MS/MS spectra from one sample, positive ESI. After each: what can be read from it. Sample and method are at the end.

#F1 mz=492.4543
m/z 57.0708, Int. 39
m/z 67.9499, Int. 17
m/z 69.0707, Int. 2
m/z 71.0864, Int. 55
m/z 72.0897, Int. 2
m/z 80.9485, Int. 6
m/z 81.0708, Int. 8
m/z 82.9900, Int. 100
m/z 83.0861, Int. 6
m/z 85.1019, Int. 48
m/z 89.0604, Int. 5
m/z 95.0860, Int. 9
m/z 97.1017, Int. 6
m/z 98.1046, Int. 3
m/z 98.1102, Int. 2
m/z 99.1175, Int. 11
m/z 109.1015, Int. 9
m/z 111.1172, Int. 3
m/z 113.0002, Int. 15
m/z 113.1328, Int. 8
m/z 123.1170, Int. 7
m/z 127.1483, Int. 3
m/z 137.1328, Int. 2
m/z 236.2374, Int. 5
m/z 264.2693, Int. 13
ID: Low-mass fragments fit 113.1328 C8H17+, 109.1015 C8H13+, 99.1175 C7H15+, 97.1017 C7H13+, 95.0860 C7H11+, 89.0604 C4H9O2+, 85.1019 C6H13+, 83.0861 C6H11+, 81.0708 C6H9+, 71.0864 C5H11+, 57.0708 C4H9+. RT 8.0 min.

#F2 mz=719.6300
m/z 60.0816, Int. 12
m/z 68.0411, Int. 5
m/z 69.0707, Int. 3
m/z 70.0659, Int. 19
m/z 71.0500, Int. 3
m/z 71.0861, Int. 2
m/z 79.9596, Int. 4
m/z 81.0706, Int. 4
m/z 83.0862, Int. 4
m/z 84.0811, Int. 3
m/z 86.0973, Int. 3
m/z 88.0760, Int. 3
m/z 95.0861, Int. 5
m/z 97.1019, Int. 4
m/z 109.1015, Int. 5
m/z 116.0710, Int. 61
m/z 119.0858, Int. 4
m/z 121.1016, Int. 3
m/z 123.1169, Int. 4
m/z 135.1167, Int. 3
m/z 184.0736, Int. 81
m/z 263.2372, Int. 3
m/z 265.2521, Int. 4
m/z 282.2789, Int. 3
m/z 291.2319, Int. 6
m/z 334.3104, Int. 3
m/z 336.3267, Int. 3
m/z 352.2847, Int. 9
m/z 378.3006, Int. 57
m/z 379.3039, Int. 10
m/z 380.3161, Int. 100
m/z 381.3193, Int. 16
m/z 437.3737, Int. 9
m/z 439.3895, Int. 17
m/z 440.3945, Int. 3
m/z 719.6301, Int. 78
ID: Low-mass fragments fit 116.0710 C5H10NO2+, 70.0659 C4H8N+, 60.0816 C3H10N+. RT 8.0 min.

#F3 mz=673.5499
m/z 69.0343, Int. 7 "C4H5O+"
m/z 71.0863, Int. 2
m/z 81.0706, Int. 2
m/z 95.0862, Int. 3
m/z 109.1015, Int. 2
m/z 123.1172, Int. 2
m/z 137.0688, Int. 100
m/z 138.0725, Int. 3
m/z 155.0702, Int. 3
m/z 165.1278, Int. 6 "C11H17O+"
m/z 202.1077, Int. 2
m/z 235.1698, Int. 5 "C15H23O2+"
m/z 291.2322, Int. 33 "C19H31O2+"
m/z 292.2359, Int. 4
m/z 365.2690, Int. 2
m/z 399.2985, Int. 2
m/z 417.3090, Int. 4
m/z 559.4707, Int. 7
m/z 560.4720, Int. 2
m/z 655.5393, Int. 3
m/z 656.5262, Int. 5 "C41H70NO5+ (NH3 lost)"
m/z 673.5491, Int. 13 "precursor"
ID: Best ion formula, uncertain: C41H73N2O5+. Another ion of the same compound would help confirm this. RT 8.1 min.

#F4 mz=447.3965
m/z 57.0708, Int. 32 "C4H9+"
m/z 71.0864, Int. 41 "C5H11+"
m/z 82.9900, Int. 100 "H4O3P+"
m/z 85.1019, Int. 32 "C6H13+"
m/z 91.0581, Int. 3
m/z 98.1068, Int. 3
m/z 99.1174, Int. 4
m/z 149.0236, Int. 8
ID: C26H56O3P+; most likely C26H55O3P as [M+H]+. No structure assigned. RT 8.1 min.
Candidates for C26H55O3P [M+H]+, with the chance of each: ditridecyl hydrogen phosphite, CCCCCCCCCCCCCOP(O)OCCCCCCCCCCCCC 0.30 | bis(11-methyldodecyl) hydrogen phosphite, CC(C)CCCCCCCCCCOP(O)OCCCCCCCCCCC(C)C 0.07 | octyl bis(3,5,5-trimethylhexyl) phosphite, CCCCCCCCOP(OCCC(C)CC(C)(C)C)OCCC(C)CC(C)(C)C 0.04 | decyl dioctyl phosphite, CCCCCCCCCCOP(OCCCCCCCC)OCCCCCCCC 0.04 | CC(C)CCCCCCCOP(OCCCCCC(C)C)OCCCCCC(C)C (in silico) 0.03 | none of these 0.52

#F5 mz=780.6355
m/z 81.0705, Int. 6 "C6H9+"
m/z 83.0862, Int. 3
m/z 84.0814, Int. 3
m/z 86.0971, Int. 30 "C5H12N+"
m/z 95.0861, Int. 7 "C7H11+"
m/z 97.1018, Int. 4 "C7H13+"
m/z 102.0918, Int. 4
m/z 104.1075, Int. 95 "C5H14NO+"
m/z 105.1108, Int. 3
m/z 109.1016, Int. 4 "C8H13+"
m/z 121.1016, Int. 5 "C9H13+"
m/z 123.1172, Int. 10
m/z 130.0865, Int. 9 "C6H12NO2+"
m/z 132.1021, Int. 27 "C6H14NO2+"
m/z 135.1172, Int. 3
m/z 144.1022, Int. 5 "C7H14NO2+"
m/z 146.9819, Int. 100
m/z 164.9927, Int. 3
m/z 178.1076, Int. 5 "C7H16NO4+"
m/z 184.0737, Int. 10 "C9H12O4+•"
m/z 236.1495, Int. 13 "C10H22NO5+"
m/z 311.2941, Int. 6
m/z 368.3524, Int. 31 "C23H46NO2+"
m/z 369.3555, Int. 9
m/z 482.3837, Int. 5
m/z 498.3791, Int. 9 "C28H52NO6+"
m/z 500.3948, Int. 9 "C28H54NO6+"
m/z 501.3992, Int. 4
m/z 516.3899, Int. 11 "C28H54NO7+"
m/z 575.5043, Int. 10 "C37H67O4+"
m/z 576.5048, Int. 4
m/z 597.4864, Int. 16
m/z 598.4882, Int. 5
m/z 695.5312, Int. 5
m/z 762.6238, Int. 3
m/z 780.6370, Int. 42 "precursor"
ID: Best ion formula, uncertain: C46H86NO8+. RT 8.0 min.

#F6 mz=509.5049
m/z 95.0861, Int. 3
m/z 123.1169, Int. 2
m/z 225.2328, Int. 3
m/z 226.2167, Int. 11 "C14H28NO+"
m/z 253.2642, Int. 21 "C16H33N2+"
m/z 254.2480, Int. 100 "C16H32NO+"
m/z 255.2516, Int. 11
m/z 271.2746, Int. 13 "C16H35N2O+"
m/z 281.2954, Int. 21 "C18H37N2+"
m/z 282.2791, Int. 94
m/z 283.2830, Int. 13
m/z 299.3061, Int. 10 "C18H39N2O+"
m/z 300.3116, Int. 2
m/z 309.3277, Int. 2
m/z 310.3102, Int. 11
ID: [M+H]+ of C32H64N2O2; probably N-[2-(tetradecanoylamino)ethyl]hexadecanamide, CCCCCCCCCCCCCCCC(=O)NCCNC(=O)CCCCCCCCCCCCC or a near isomer. RT 8.1 min.
Candidates for C32H64N2O2 [M+H]+, with the chance of each: N-[2-(tetradecanoylamino)ethyl]hexadecanamide, CCCCCCCCCCCCCCCC(=O)NCCNC(=O)CCCCCCCCCCCCC 0.78 | none of these 0.22

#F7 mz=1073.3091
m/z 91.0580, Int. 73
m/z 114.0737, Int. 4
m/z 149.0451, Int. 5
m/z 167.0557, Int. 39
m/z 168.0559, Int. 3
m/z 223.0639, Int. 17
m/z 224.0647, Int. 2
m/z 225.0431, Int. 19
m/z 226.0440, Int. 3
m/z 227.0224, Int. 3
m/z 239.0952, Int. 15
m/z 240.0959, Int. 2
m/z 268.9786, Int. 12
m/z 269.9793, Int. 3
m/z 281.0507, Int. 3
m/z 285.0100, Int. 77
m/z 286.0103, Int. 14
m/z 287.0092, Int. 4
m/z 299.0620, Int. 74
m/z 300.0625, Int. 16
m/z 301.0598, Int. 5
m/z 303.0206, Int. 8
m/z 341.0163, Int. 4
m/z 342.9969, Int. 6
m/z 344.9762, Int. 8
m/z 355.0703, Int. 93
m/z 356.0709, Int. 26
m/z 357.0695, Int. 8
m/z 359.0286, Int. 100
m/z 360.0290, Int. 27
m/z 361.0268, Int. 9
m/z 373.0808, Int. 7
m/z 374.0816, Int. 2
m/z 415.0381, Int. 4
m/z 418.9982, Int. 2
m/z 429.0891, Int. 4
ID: Reads as siloxane background ion. RT 8.1 min.

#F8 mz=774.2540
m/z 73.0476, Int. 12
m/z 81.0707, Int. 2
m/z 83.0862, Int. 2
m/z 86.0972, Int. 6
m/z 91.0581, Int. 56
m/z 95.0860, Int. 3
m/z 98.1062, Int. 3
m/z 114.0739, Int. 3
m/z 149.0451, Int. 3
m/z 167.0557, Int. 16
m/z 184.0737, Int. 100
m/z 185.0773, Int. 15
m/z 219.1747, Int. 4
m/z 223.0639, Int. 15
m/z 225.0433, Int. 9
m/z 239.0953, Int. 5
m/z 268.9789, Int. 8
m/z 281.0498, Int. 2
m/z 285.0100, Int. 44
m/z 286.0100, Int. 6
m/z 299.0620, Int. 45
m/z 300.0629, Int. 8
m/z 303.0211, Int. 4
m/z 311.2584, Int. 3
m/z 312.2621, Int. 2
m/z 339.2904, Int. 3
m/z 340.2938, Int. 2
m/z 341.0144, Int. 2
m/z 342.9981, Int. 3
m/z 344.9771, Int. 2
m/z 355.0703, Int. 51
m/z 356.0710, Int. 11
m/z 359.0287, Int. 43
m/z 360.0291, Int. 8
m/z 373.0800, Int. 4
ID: Reads as siloxane background ion. RT 8.1 min.

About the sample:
Species: Mus musculus
MS platform: Q Exactive Plus
Sample metadata: treatment: imidacloprid; material: cells; strain: Neuro-2a
Dataset: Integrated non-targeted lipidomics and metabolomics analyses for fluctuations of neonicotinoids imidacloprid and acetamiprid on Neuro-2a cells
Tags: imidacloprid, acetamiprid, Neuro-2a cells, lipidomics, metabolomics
